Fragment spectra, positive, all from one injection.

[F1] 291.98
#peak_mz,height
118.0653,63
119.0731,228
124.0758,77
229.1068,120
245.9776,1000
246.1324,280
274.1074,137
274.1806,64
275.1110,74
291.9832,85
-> No confident match or formula. Eluted at 236 s.

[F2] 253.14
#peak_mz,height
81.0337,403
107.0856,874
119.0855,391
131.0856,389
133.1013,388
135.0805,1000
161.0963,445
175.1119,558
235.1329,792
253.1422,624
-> No annotation. Eluted at 272 s.

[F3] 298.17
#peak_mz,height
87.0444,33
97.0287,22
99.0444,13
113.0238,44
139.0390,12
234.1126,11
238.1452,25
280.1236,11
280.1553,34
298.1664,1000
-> Small ions: 97.0287 C5H5O2+, 87.0444 C4H7O2+. Eluted at 58 s.

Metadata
Source given for the study: environmental samples
Acquired on: Q Exactive
Sample: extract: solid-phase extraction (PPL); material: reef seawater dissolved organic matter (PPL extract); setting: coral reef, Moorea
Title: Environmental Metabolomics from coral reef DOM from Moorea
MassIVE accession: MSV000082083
